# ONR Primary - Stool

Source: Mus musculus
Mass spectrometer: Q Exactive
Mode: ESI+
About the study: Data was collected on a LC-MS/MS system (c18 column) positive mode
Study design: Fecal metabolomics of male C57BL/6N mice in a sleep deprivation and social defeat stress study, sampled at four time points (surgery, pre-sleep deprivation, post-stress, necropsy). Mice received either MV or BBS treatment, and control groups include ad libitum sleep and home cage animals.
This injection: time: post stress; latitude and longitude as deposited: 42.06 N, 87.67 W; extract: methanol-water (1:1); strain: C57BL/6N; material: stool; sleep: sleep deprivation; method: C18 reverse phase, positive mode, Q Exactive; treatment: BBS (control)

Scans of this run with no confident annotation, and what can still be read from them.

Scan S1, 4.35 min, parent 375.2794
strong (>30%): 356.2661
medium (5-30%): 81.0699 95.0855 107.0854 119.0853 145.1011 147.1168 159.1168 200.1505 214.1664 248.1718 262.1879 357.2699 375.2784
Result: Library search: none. No confident formula. Fragments with one fitting formula: 159.1168 C12H15+, 147.1168 C11H15+, 145.1011 C11H13+, 119.0853 C9H11+, 107.0854 C8H11+, 95.0855 C7H11+, 81.0699 C6H9+.

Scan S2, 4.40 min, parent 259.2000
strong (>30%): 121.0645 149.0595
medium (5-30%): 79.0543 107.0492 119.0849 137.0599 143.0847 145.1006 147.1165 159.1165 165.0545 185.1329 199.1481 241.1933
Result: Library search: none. No confident formula.

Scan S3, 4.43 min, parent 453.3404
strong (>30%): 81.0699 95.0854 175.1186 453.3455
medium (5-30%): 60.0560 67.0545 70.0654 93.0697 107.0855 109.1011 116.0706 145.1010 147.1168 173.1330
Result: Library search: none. No confident formula. Fragments with one fitting formula: 173.1330 C13H17+, 147.1168 C11H15+, 145.1010 C11H13+, 116.0706 C5H10NO2+, 109.1011 C8H13+, 107.0855 C8H11+, 95.0854 C7H11+, 93.0697 C7H9+, 81.0699 C6H9+, 70.0654 C4H8N+, 67.0545 C5H7+. Possible markers: 70.0654 (proline immonium).

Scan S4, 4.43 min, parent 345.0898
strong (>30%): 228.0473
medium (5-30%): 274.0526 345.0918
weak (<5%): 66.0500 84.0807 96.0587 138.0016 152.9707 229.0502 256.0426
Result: C17H17N2O4S+; most likely C17H16N2O4S as [M+H]+. No structure assigned. A better scan would help confirm this.
Assigned peaks: 345.0918 = C17H17N2O4S+ precursor; 274.0526 = C14H12NO3S+; 228.0473 = C13H10NOS+

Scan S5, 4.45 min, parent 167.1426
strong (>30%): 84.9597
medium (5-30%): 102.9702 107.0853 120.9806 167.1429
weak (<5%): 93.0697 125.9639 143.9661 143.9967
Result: Composition C11H19O+; not identified further. A better scan would help confirm this. Much of the strong signal is not assigned to this ion.

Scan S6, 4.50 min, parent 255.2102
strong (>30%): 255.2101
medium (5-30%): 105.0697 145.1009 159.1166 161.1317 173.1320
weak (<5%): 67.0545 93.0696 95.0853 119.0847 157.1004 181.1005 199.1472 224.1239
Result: [M+H-2H2O]+ of C19H30O2; a weak lead is androst-5-en-3beta,17beta-diol, CC12CCC(O)CC1=CCC1C2CCC2(C)C(O)CCC12 or something close to it. Likely class: Steroids and steroid derivatives.
Possible structures for C19H30O2 [M+H-2H2O]+ (probability): androst-5-en-3beta,17beta-diol, CC12CCC(O)CC1=CCC1C2CCC2(C)C(O)CCC12 (19%); CC12C=CCC1C1C(O)CC3CC(O)CCC3(C)C1CC2 (13%); Cetadiol, CC12CCC3C(CC=C4CC(O)CCC43C)C1CC(O)C2 (5%); other (63%)
Assigned peaks: 255.2101 = C19H27+ precursor; 199.1472 = C15H19+; 173.1320 = C13H17+; 161.1317 = C12H17+; 159.1166 = C12H15+; 157.1004 = C12H13+; 145.1009 = C11H13+; 119.0847 = C9H11+; 105.0697 = C8H9+; 95.0853 = C7H11+; 93.0696 = C7H9+; 67.0545 = C5H7+

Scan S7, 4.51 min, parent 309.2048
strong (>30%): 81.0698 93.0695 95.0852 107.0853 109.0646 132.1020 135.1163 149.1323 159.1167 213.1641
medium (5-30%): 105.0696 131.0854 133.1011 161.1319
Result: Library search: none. No confident formula. Fragments with one fitting formula: 161.1319 C12H17+, 159.1167 C12H15+, 149.1323 C11H17+, 135.1163 C10H15+, 133.1011 C10H13+, 132.1020 C6H14NO2+, 131.0854 C10H11+, 109.0646 C7H9O+, 107.0853 C8H11+, 105.0696 C8H9+, 95.0852 C7H11+, 93.0695 C7H9+, 81.0698 C6H9+.

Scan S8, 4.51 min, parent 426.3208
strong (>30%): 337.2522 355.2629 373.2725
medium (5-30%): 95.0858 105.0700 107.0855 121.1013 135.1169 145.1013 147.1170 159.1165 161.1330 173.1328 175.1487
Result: Likely Muricholic acid, CC(CCC(=O)O)C1CCC2C3C(O)C(O)C4CC(O)CCC4(C)C3CCC12C (C24H40O5, [M+NH4]+). Likely class: Steroids and steroid derivatives.
Possible structures for C24H40O5 [M+NH4]+ (probability): Muricholic acid, CC(CCC(=O)O)C1CCC2C3C(O)C(O)C4CC(O)CCC4(C)C3CCC12C (72%); CC(CCC(=O)O)C1CCC2C3C(O)CC4CC(O)CCC4(C)C3C(O)CC12C (5%); other (23%)
Assigned peaks: 373.2725 = C24H37O3+; 355.2629 = C24H35O2+; 337.2522 = C24H33O+; 175.1487 = C13H19+; 173.1328 = C13H17+; 161.1330 = C12H17+; 159.1165 = C12H15+; 147.1170 = C11H15+; 145.1013 = C11H13+; 135.1169 = C10H15+; 121.1013 = C9H13+; 107.0855 = C8H11+; 105.0700 = C8H9+; 95.0858 = C7H11+

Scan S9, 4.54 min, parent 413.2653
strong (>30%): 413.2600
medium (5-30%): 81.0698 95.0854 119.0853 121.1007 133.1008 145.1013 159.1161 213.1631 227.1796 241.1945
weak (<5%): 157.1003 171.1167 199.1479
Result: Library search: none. No confident formula. Fragments with one fitting formula: 171.1167 C13H15+, 159.1161 C12H15+, 157.1003 C12H13+, 145.1013 C11H13+, 133.1008 C10H13+, 121.1007 C9H13+, 119.0853 C9H11+, 95.0854 C7H11+, 81.0698 C6H9+.

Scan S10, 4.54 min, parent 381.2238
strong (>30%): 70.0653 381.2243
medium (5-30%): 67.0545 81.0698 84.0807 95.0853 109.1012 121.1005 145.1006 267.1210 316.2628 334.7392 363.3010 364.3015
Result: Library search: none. No confident formula. Fragments with one fitting formula: 145.1006 C11H13+, 121.1005 C9H13+, 109.1012 C8H13+, 95.0853 C7H11+, 84.0807 C5H10N+, 81.0698 C6H9+, 70.0653 C4H8N+, 67.0545 C5H7+. Possible markers: 84.0807 (lysine or pipecolate immonium), 70.0653 (proline immonium).

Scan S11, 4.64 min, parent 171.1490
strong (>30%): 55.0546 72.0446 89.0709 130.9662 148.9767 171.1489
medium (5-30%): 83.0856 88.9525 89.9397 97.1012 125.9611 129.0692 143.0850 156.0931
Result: [M+H]+ of C9H18N2O; best candidate, uncertain: 3-Cyclohexyl-1,1-dimethylurea, CN(C)C(=O)NC1CCCCC1.
Possible structures for C9H18N2O [M+H]+ (probability): 3-Cyclohexyl-1,1-dimethylurea, CN(C)C(=O)NC1CCCCC1 (57%); other (43%)
Assigned peaks: 171.1489 = C9H19N2O+ precursor; 97.1012 = C7H13+; 89.0709 = C3H9N2O+; 83.0856 = C6H11+; 72.0446 = C3H6NO+; 55.0546 = C4H7+

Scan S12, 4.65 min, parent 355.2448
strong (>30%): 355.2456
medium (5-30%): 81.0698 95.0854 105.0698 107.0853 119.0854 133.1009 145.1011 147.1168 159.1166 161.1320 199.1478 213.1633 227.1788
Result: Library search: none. Formula candidates: C24H35S+, score 0.33. Fragments with one fitting formula: 161.1320 C12H17+, 159.1166 C12H15+, 147.1168 C11H15+, 145.1011 C11H13+, 133.1009 C10H13+, 119.0854 C9H11+, 107.0853 C8H11+, 105.0698 C8H9+, 95.0854 C7H11+, 81.0698 C6H9+.

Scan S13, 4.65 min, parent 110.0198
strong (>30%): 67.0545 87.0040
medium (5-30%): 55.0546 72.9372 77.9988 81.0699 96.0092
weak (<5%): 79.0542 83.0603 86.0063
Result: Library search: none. No confident formula.

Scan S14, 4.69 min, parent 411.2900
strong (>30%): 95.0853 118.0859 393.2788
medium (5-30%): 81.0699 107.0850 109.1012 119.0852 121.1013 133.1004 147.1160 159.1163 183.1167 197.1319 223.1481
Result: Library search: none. No confident formula. Losses from the precursor: H2O to 393.2788. Fragments with one fitting formula: 159.1163 C12H15+, 147.1160 C11H15+, 133.1004 C10H13+, 121.1013 C9H13+, 119.0852 C9H11+, 118.0859 C5H12NO2+, 109.1012 C8H13+, 107.0850 C8H11+, 95.0853 C7H11+, 81.0699 C6H9+.

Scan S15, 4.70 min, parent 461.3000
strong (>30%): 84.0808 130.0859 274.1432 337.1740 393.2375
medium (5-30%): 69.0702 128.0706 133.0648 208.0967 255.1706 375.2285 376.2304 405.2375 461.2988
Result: C26H41N2O5+; most likely C26H40N2O5 as [M+H]+. No structure assigned.
Assigned peaks: 461.2988 = C26H41N2O5+ precursor; 405.2375 = C22H33N2O5+; 393.2375 = C21H33N2O5+; 375.2285 = C21H31N2O4+; 337.1740 = C17H25N2O5+; 274.1432 = C16H20NO3+; 255.1706 = C13H23N2O3+; 208.0967 = C11H14NO3+; 133.0648 = C9H9O+; 130.0859 = C6H12NO2+; 128.0706 = C6H10NO2+; 84.0808 = C5H10N+; 69.0702 = C5H9+

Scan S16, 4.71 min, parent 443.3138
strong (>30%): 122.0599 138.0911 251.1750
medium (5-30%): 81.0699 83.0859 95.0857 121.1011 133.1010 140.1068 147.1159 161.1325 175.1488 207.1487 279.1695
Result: Composition C28H43O4+; not identified further. A better scan would help confirm this. Much of the strong signal is not assigned to this ion.

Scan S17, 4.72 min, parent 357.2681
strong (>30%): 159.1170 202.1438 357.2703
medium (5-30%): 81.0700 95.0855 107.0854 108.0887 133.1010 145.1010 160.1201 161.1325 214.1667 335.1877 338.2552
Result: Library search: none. No confident formula. Fragments with one fitting formula: 145.1010 C11H13+, 133.1010 C10H13+, 107.0854 C8H11+, 95.0855 C7H11+, 81.0700 C6H9+.

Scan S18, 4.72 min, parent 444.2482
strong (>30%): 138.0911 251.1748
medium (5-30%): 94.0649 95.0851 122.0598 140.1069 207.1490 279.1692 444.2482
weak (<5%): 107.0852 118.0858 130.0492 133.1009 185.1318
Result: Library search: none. Formula candidates: C24H34N3O5+, score 0.66. If right, neutral C24H33N3O5, [M+H]+. Under C24H34N3O5+: assigned ions: 279.1692 C15H23N2O3+, 251.1748 C14H23N2O2+, 207.1490 C12H19N2O+, 185.1318 C14H17+, 140.1069 C8H14NO+, 138.0911 C8H12NO+, 130.0492 C5H8NO3+, 122.0598 C7H8NO+, 118.0858 C5H12NO2+, 107.0852 C8H11+, 95.0851 C7H11+, 94.0649 C6H8N+.

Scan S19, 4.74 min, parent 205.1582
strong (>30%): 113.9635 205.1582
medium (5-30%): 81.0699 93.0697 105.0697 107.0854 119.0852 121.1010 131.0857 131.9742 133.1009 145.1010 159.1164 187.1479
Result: Composition C14H21O+; not identified further.

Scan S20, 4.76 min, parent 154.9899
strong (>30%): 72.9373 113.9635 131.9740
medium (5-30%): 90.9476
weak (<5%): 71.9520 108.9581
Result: Likely inorganic or metal-containing ion.

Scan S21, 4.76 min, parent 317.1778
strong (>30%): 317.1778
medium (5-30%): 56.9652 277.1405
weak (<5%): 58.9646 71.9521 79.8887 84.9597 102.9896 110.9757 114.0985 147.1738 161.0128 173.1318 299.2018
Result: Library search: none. No confident formula. Losses from the precursor: C8H13NO5 to 114.0985. Fragments with one fitting formula: 173.1318 C13H17+.

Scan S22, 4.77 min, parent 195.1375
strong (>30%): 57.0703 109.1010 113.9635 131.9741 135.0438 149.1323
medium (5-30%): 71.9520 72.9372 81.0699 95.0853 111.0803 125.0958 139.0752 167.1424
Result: C12H19O2+; most likely C12H18O2 as [M+H]+. No structure assigned.
Assigned peaks: 167.1424 = C11H19O+; 149.1323 = C11H17+; 139.0752 = C8H11O2+; 125.0958 = C8H13O+; 111.0803 = C7H11O+; 109.1010 = C8H13+; 95.0853 = C7H11+; 81.0699 = C6H9+; 57.0703 = C4H9+

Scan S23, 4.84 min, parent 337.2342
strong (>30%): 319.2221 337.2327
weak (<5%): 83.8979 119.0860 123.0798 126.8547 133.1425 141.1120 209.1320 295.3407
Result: Composition C18H34NaO4+; not identified further. A better scan would help confirm this.

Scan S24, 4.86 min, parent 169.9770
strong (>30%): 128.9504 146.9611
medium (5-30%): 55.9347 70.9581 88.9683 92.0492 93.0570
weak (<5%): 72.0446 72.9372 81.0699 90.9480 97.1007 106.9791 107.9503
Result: Likely inorganic or metal-containing ion.

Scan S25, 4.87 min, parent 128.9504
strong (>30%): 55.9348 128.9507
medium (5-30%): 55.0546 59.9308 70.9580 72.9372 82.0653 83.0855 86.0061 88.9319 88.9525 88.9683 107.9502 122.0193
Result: Likely inorganic or metal-containing ion.

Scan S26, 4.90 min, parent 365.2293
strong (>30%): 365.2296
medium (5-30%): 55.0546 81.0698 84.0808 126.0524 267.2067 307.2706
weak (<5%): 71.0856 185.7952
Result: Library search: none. No confident formula. Fragments with one fitting formula: 84.0808 C5H10N+, 81.0698 C6H9+, 71.0856 C5H11+, 55.0546 C4H7+. Possible markers: 84.0808 (lysine or pipecolate immonium).

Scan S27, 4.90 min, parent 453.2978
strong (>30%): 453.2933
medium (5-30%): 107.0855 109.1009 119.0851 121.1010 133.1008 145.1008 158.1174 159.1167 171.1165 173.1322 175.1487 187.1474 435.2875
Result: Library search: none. Formula candidates: C23H42N4O3P+, score 0.13. Losses from the precursor: H2O to 435.2875. Fragments with one fitting formula: 173.1322 C13H17+, 171.1165 C13H15+, 159.1167 C12H15+, 158.1174 C8H16NO2+, 145.1008 C11H13+, 133.1008 C10H13+, 121.1010 C9H13+, 119.0851 C9H11+, 109.1009 C8H13+, 107.0855 C8H11+.

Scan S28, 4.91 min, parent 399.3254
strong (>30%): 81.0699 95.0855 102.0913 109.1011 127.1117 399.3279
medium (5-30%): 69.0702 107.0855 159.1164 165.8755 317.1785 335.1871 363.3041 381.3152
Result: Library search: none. No confident formula. Losses from the precursor: H2O to 381.3152, 2 H2O to 363.3041. Fragments with one fitting formula: 159.1164 C12H15+, 127.1117 C8H15O+, 109.1011 C8H13+, 107.0855 C8H11+, 102.0913 C5H12NO+, 95.0855 C7H11+, 81.0699 C6H9+, 69.0702 C5H9+.

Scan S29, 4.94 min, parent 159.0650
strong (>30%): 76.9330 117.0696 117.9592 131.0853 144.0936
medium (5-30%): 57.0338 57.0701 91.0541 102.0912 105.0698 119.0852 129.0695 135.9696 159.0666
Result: Likely inorganic or metal-containing ion. A better scan would help confirm this.
